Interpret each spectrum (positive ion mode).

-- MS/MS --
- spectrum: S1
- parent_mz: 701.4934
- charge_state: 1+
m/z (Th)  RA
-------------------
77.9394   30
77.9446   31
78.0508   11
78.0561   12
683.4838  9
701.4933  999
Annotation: Ion formula probably C36H66N6NaO6+. This ion alone may not settle the call. It comes off at 6.3 min. CE 60.

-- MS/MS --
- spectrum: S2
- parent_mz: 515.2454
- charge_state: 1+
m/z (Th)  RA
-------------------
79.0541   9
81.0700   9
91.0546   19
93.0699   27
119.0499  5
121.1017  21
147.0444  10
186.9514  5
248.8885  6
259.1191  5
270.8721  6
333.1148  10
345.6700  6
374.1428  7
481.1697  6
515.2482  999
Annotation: Fragments with one fitting formula: 93.0699 C7H9+, 91.0546 C7H7+, 81.0700 C6H9+, 79.0541 C6H7+. Formula: undetermined. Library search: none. It comes off at 6.4 min. CE 60.

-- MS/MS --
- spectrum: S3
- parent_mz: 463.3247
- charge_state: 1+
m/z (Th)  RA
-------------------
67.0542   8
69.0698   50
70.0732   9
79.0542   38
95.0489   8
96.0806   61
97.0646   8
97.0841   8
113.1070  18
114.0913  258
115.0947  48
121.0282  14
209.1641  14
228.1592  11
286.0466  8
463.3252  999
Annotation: Fragments with one fitting formula: 114.0913 C6H12NO+, 113.1070 C6H13N2+, 96.0806 C6H10N+, 79.0542 C6H7+, 69.0698 C5H9+. Formula: undetermined. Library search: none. It comes off at 6.2 min. CE 60.

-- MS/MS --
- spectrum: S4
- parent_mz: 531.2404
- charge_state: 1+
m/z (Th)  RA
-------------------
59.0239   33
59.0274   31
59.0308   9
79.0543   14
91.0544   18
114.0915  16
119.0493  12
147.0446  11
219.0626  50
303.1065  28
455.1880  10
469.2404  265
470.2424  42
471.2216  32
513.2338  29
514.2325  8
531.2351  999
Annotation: Fragments with one fitting formula: 114.0915 C6H12NO+, 91.0544 C7H7+, 79.0543 C6H7+. Formula: undetermined. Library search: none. It comes off at 6.4 min. CE 60.

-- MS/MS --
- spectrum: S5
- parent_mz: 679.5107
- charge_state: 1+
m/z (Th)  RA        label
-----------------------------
69.0698   269       C5H9+
79.0541   176       C6H7+
96.0806   408       C6H10N+
97.0646   40        C6H9O+
113.1072  132       C6H13N2+
114.0913  999       C6H12NO+
115.0946  36
209.1646  169       C12H21N2O+
227.1750  35
228.1592  50        C12H22NO3+
322.2484  82        C18H32N3O2+
435.3325  59        C24H43N4O3+
548.4166  64        C30H54N5O4+ (loss of C6H13NO2)
661.5005  157       C36H65N6O5+ (loss of H2O)
662.5029  45
679.5110  188       C36H67N6O6+ precursor
Annotation: Likely O=C1CCCCCNC(=O)CCCCCNC(=O)CCCCCNC(=O)CCCCCNC(=O)CCCCCNC(=O)CCCCCN1 (C36H66N6O6, [M+H]+). Likely class: Lactams. Estimated probability 0.73. It comes off at 6.3 min. CE 60.
Candidates for C36H66N6O6 [M+H]+, with the chance of each: O=C1CCCCCNC(=O)CCCCCNC(=O)CCCCCNC(=O)CCCCCNC(=O)CCCCCNC(=O)CCCCCN1 (0.73) | other (0.27)

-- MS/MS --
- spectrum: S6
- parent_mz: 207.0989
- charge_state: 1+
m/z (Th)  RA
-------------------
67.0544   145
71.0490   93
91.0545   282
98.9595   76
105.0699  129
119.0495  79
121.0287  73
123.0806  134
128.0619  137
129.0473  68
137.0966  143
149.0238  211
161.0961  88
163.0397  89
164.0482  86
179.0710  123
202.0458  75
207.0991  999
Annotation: Ion formula C10H16NaO3+; adduct and structure open. This ion alone may not settle the call. It comes off at 6.2 min. CE 60.

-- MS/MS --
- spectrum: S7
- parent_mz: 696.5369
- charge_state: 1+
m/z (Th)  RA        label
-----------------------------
69.0698   217       C5H9+
79.0541   140       C6H7+
96.0807   378       C6H10N+
97.0646   30
113.1072  140       C6H13N2+
114.0913  999       C6H12NO+
115.0945  42
209.1647  183       C12H21N2O+
227.1755  42        C12H23N2O2+
228.1595  54        C12H22NO3+
322.2485  82        C18H32N3O2+
435.3328  54        C24H43N4O3+
548.4166  89        C30H54N5O4+ (loss of C6H16N2O2)
566.4284  39
661.5005  244       C36H65N6O5+ (loss of H2O + NH3)
662.5038  89
679.5112  350       C36H67N6O6+ (loss of NH3)
680.5140  137
Annotation: Tentatively O=C1CCCCCNC(=O)CCCCCNC(=O)CCCCCNC(=O)CCCCCNC(=O)CCCCCNC(=O)CCCCCN1 (C36H66N6O6, [M+NH4]+). Estimated probability 0.57. It comes off at 6.3 min. CE 60.
Candidates for C36H66N6O6 [M+NH4]+, with the chance of each: O=C1CCCCCNC(=O)CCCCCNC(=O)CCCCCNC(=O)CCCCCNC(=O)CCCCCNC(=O)CCCCCN1 (0.57) | other (0.43)

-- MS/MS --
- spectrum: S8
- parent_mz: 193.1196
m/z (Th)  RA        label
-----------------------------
67.0541   667       C5H7+ (loss of C5H11NaO2)
69.0334   259       C4H5O+ (loss of C6H13NaO)
69.0698   321       C5H9+ (loss of C5H9NaO2)
79.0541   457       C6H7+ (loss of C4H11NaO2)
81.0698   670       C6H9+ (loss of C4H9NaO2)
91.0541   670       C7H7+ (loss of C3H11NaO2)
93.0698   368       C7H9+ (loss of C3H9NaO2)
95.0854   632       C7H11+ (loss of C3H7NaO2)
105.0698  809       C8H9+ (loss of C2H9NaO2)
107.0854  603       C8H11+ (loss of C2H7NaO2)
109.1011  664       C8H13+ (loss of C2H5NaO2)
119.0854  999       C9H11+ (loss of CH7NaO2)
121.1010  538       C9H13+ (loss of CH5NaO2)
123.0803  533       C8H11O+ (loss of C2H7NaO)
133.1011  518       C10H13+ (loss of H5NaO2)
135.1167  802       C10H15+ (loss of H3NaO2)
137.0960  407       C9H13O+ (loss of CH5NaO)
175.1480  623
Annotation: Ion formula C10H18NaO2+; adduct and structure open. This scan alone may not settle the call. Estimated probability 0.94. The spectrum may be mixed. It comes off at 6.1 min. CE 60.
Candidates for C10H18O2 [M+Na]+, with the chance of each: Sobrerol, CC1=CCC(C(C)(C)O)CC1O (0.37) | 2-exo-hydroxy-1,8-cineole, CC1(C)OC2(C)CCC1CC2O (0.05) | 1,7,7-trimethylbicyclo[2.2.1]heptane-2,3-diol, CC1(C)C2CCC1(C)C(O)C2O (0.03) | 2-[(1S)-4-(hydroxymethyl)cyclohex-3-en-1-yl]propan-2-ol, CC(C)(O)C1CC=C(CO)CC1 (0.03) | CC1(C)C2CC(O)C(C)(O)C1C2 (0.03) | other (0.49)

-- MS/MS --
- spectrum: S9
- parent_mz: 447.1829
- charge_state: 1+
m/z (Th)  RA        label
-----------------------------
67.0543   14        C5H7+
69.0333   9         C4H5O+
69.0696   9         C5H9+
79.0541   13        C6H7+
81.0336   10        C5H5O+
81.0699   20        C6H9+
83.0494   9         C5H7O+
85.0281   9         C4H5O2+
91.0540   20        C7H7+
93.0698   25        C7H9+
105.0698  20        C8H9+
107.0852  18        C8H11+
135.1164  11        C10H15+
163.1121  10        C11H15O+
275.1093  12        C10H20NaO7+ (loss of C8H12O4)
317.1205  26        C12H22NaO8+ (loss of C6H10O3)
387.1606  52
447.1834  999       C18H32NaO11+ precursor
Annotation: Likely formula C18H32O11 ([M+Na]+, ion C18H32NaO11+). This scan alone may not settle the call. Estimated probability 0.84. It comes off at 6.4 min. CE 60.

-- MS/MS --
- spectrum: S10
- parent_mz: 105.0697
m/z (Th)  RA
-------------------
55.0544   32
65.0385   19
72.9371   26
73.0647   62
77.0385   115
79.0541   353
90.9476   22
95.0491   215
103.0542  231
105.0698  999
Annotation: Ion formula C8H9+; adduct and structure open. It comes off at 6.2 min. CE 60.

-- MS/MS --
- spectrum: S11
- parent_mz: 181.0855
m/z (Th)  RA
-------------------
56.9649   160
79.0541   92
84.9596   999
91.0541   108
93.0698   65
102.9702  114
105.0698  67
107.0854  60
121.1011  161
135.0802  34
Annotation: Ion formula C10H13O3+; adduct and structure open. This scan alone may not settle the call. Much of the strong signal is not assigned to this ion. The spectrum may be mixed. It comes off at 6.2 min. CE 60.

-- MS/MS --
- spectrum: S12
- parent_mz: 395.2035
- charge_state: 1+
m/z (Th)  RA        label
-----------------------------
67.0541   6         C5H7+
81.0697   11        C6H9+
95.0853   6         C7H11+
105.0703  5         C8H9+
203.0530  17        C6H12NaO6+ (loss of C13H20O)
395.2038  999       C19H32NaO7+ precursor
Annotation: Ion formula probably C19H32NaO7+. Estimated probability 0.62. It comes off at 6.1 min. CE 60.

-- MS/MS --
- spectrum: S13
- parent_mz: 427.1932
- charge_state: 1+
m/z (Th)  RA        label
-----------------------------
71.0492   7         C4H7O+
79.0543   10        C6H7+
81.0335   7         C5H5O+
81.0696   7         C6H9+
85.0282   6         C4H5O2+
91.0540   18        C7H7+
93.0698   7         C7H9+
95.0240   22
97.0283   12        C5H5O2+
105.0699  9         C8H9+
113.0345  58
129.0691  6         C10H9+
145.1017  10        C11H13+
168.8192  7
342.1281  19
351.1379  9
365.1270  7
427.1938  999       C19H32NaO9+ precursor
Annotation: Ion formula probably C19H32NaO9+. This ion alone may not settle the call. Estimated probability 0.78. It comes off at 6.4 min. CE 60.

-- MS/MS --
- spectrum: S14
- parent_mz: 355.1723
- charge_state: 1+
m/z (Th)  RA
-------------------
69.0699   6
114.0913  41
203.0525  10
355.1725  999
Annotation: Ion formula C16H28NaO7+; adduct and structure open. This ion alone may not settle the call. It comes off at 6.3 min. CE 60.

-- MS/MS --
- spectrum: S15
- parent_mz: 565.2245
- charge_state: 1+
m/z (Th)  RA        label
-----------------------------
91.0541   7         C7H7+
119.0491  8         C8H7O+
147.0437  14        C9H7O2+
175.0367  5         C8H8NaO3+
351.1421  7         C16H24NaO7+
381.1168  6         C18H21O9+ (loss of C8H17NaO3)
480.1607  18        C21H29NaO11+•
565.2254  999       C26H38NaO12+ precursor
Annotation: Ion formula probably C26H38NaO12+. Estimated probability 0.71. It comes off at 6.2 min. CE 60.

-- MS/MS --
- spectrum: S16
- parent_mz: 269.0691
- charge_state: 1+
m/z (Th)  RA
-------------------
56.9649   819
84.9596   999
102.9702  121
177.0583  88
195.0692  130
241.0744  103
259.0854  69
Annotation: Probably not a sample metabolite as such: calcium adduct ion, CaC11H17O5+. Estimated probability 0.94. It comes off at 6.2 min. CE 60.

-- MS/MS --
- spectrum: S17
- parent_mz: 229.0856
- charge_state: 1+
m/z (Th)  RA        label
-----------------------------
65.0384   74        C5H5+ (loss of C9H8O3)
68.9970   61        C3HO2+ (loss of C11H12O)
79.0541   104       C6H7+ (loss of C8H6O3)
91.0541   509       C7H7+ benzyl/tropylium
95.0490   136       C6H7O+ (*c1ccc(O)cc1)
105.0446  115
107.0490  999       C7H7O+ (loss of C7H6O2)
115.0540  75        C9H7+ (loss of C5H6O3)
119.0490  232       C8H7O+ (*C=Cc1ccc(O)cc1)
120.0569  117       C8H8O+•
121.0283  71        C7H5O2+ (loss of C7H8O)
135.0439  466       C8H7O2+ (*C=CC1=CC(=O)CC(O)=C1)
153.0698  72        C12H9+ (loss of C2H4O3)
165.0697  316       C13H9+ (loss of CH2O2 + H2O)
181.0645  54        C13H9O+ (loss of CH4O2)
183.0800  81        C13H11O+ (loss of CH2O2)
211.0751  70        C14H11O2+ (loss of H2O)
229.0856  356       C14H13O3+ precursor
Annotation: Likely O=C1C=C(C=Cc2ccc(O)cc2)C=C(O)C1 (C14H12O3, [M+H]+). Likely class: Stilbenes. Estimated probability 0.72. It comes off at 6.4 min. CE 60.
Candidates for C14H12O3 [M+H]+, with the chance of each: O=C1C=C(C=Cc2ccc(O)cc2)C=C(O)C1 (0.72) | other (0.28)

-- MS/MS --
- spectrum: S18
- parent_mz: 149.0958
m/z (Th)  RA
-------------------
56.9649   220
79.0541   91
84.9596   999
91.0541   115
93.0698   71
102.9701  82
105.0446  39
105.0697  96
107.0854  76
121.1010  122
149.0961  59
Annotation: Ion formula C10H13O+; adduct and structure open. Much of the strong signal is not assigned to this ion. The spectrum may be mixed. It comes off at 6.2 min. CE 60.

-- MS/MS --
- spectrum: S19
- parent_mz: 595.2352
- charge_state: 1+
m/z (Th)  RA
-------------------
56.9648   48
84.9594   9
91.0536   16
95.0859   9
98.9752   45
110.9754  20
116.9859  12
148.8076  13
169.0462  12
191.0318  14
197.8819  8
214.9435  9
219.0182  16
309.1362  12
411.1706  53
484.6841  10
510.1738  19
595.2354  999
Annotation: Ion formula C27H40NaO13+; adduct and structure open. This scan alone may not settle the call. It comes off at 6.2 min. CE 60.

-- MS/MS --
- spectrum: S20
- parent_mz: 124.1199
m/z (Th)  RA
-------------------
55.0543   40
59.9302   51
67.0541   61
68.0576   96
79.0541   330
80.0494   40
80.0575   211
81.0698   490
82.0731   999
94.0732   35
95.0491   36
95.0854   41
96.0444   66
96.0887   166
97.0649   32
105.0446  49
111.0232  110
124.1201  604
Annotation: Mass differences fit C2H4 to 96.0887, C3H6 to 82.0731. Formula: undetermined. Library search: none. It comes off at 6.2 min. CE 60.

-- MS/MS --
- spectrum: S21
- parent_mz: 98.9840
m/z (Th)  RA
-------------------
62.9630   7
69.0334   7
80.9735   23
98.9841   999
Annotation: Reads as inorganic or metal-containing ion. Estimated probability 0.80. It comes off at 6.1 min. CE 60.

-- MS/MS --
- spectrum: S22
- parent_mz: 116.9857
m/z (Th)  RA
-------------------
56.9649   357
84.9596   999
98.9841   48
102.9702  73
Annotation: Reads as inorganic or metal-containing ion. Estimated probability 0.80. It comes off at 6.1 min. CE 60.

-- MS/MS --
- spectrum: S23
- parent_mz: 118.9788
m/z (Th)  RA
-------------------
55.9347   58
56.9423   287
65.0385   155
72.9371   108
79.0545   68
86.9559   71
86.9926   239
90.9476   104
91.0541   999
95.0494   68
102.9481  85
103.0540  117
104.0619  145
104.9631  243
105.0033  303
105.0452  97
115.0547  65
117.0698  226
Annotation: Mass differences fit C2H4 to 90.9476, C2H6O to 72.9371. Formula: undetermined. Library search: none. It comes off at 6.2 min. CE 60.

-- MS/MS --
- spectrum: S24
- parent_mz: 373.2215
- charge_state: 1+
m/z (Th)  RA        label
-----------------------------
67.0541   470       C5H7+
69.0334   138       C4H5O+
69.0698   212       C5H9+
79.0541   155       C6H7+
81.0698   398       C6H9+
93.0698   157       C7H9+
95.0854   445       C7H11+
105.0698  157       C8H9+
107.0854  304       C8H11+
109.1011  999       C8H13+
119.0854  306       C9H11+
121.1010  131       C9H13+
123.0803  170       C8H11O+
133.1011  223       C10H13+
135.1167  807       C10H15+
175.1480  344       C13H19+ (loss of C6H14O7)
193.1587  402       C13H21O+ (loss of C6H12O6)
211.1692  185       C13H23O2+ (loss of C6H10O5)
Annotation: Likely formula C19H32O7 ([M+H]+, ion C19H33O7+). Likely class: Fatty Acyls. Estimated probability 0.95. It comes off at 6.3 min. CE 60.
Candidates for C19H32O7 [M+H]+, with the chance of each: CC1=CC(=O)CC(C)(C)C1CCC(C)OC1OC(CO)C(O)C(O)C1O (0.12) | other (0.88)

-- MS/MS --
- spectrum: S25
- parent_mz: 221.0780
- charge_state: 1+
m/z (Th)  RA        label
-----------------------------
55.0544   338       C4H7+ (loss of C6H7NaO4)
67.0543   220       C5H7+ (loss of C5H7NaO4)
69.0698   269       C5H9+ (loss of C5H5NaO4)
79.0541   367       C6H7+ (loss of C4H7NaO4)
81.0699   708       C6H9+ (loss of C4H5NaO4)
83.0489   243       C5H7O+ (loss of C5H7NaO3)
84.9598   433
91.0542   763       C7H7+ (loss of C3H7NaO4)
93.0698   271       C7H9+ (loss of C3H5NaO4)
95.0492   234       C6H7O+ (loss of C4H7NaO3)
105.0699  720       C8H9+ (loss of C2H5NaO4)
117.0703  205       C9H9+ (loss of CH5NaO4)
119.0859  467       C9H11+ (loss of CH3NaO4)
121.0650  220       C8H9O+ (loss of C2H5NaO3)
137.0595  199       C8H9O2+ (loss of C2H5NaO2)
177.0912  610
203.1799  213
221.0779  999       C10H14NaO4+ precursor
Annotation: Likely formula C10H14O4 ([M+Na]+, ion C10H14NaO4+). This ion alone may not settle the call. Estimated probability 0.78. It comes off at 6.2 min. CE 60.

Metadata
Source: Quercus ilex
Instrument: Thermo Q Exactive Orbitrap
Time: day 12
Material: leaf
Method: positive mode
Treatment: control (watered, not inoculated)
Sample: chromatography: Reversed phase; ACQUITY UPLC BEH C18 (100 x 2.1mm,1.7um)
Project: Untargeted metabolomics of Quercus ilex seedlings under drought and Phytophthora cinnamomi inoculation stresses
